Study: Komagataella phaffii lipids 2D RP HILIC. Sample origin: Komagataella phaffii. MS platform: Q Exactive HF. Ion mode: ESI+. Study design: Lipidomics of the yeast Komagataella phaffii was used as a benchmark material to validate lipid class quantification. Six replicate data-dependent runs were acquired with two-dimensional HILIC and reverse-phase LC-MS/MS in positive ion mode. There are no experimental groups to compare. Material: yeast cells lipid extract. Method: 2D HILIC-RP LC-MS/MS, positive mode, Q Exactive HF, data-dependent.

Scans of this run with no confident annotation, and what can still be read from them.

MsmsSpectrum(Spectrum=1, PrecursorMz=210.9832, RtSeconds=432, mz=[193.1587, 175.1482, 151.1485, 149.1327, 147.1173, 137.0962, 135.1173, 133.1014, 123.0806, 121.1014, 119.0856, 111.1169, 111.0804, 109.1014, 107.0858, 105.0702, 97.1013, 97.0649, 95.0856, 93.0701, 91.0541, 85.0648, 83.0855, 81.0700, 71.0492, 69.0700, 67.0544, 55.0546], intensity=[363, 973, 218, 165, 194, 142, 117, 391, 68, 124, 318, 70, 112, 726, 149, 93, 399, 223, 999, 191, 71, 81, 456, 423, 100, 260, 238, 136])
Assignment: No formula scored well. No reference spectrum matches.

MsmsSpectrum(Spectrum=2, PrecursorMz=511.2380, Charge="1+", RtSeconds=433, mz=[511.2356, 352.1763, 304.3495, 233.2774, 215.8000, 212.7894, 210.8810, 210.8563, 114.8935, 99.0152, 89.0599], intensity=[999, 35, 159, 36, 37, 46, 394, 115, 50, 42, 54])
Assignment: Tentative composition C28H41KO4P+. This ion alone may not settle the call.

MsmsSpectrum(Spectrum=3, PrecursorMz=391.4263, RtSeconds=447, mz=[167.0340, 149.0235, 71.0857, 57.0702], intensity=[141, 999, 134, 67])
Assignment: Low-mass fragments fit 71.0857 C5H11+, 57.0702 C4H9+. No formula scored well. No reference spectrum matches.

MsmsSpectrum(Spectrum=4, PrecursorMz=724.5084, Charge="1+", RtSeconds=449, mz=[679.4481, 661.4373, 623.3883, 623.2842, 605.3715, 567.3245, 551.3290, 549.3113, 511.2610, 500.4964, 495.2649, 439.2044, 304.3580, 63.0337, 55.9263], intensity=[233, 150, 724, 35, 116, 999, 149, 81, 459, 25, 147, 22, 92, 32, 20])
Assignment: Losses from the precursor: C2H7N to 679.4481. Ranked ion formulas (unconfirmed): C44H71NO5P+ (72% of fragment height). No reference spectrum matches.

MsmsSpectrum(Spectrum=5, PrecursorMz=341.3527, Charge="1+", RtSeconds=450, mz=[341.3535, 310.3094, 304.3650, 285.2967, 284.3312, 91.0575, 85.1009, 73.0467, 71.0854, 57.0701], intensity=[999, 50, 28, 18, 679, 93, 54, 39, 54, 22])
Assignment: Ranked ion formulas (unconfirmed): C21H45N2O+ (67% of fragment height). Top candidate: [M+H]+ of C21H44N2O. If C21H45N2O+: main product ions: 310.3094 C20H40NO+, 284.3312 C19H42N+, 85.1009 C6H13+, 71.0854 C5H11+. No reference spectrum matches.

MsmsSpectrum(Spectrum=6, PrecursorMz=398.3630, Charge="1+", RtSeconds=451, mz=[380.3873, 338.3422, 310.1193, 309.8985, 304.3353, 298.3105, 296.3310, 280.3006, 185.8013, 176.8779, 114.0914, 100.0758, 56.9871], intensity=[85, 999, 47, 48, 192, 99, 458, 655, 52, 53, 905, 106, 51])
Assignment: Ion C24H48NO3+, likely [M+H]+ of C24H47NO3; structure open.
Peak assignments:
  100.0758 C5H10NO+
  114.0914 C6H12NO+
  280.3006 C19H38N+ loss of C5H10O3
  296.3310 C20H42N+ loss of C4H6O3
  298.3105 C19H40NO+ loss of C5H8O2
  338.3422 C22H44NO+ loss of C2H4O2

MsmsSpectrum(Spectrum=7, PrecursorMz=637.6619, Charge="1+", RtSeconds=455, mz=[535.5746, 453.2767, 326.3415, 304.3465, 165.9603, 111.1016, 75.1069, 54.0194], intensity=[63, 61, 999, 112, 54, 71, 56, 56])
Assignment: Ranked ion formulas (unconfirmed): C41H85N2O2+ (36% of fragment height). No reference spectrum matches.

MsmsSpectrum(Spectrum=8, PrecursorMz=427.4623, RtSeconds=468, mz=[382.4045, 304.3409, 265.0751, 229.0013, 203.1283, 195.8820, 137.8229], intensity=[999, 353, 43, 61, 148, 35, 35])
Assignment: Tentative composition C27H59N2O+.
Peak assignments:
  382.4045 C25H52NO+ loss of C2H7N
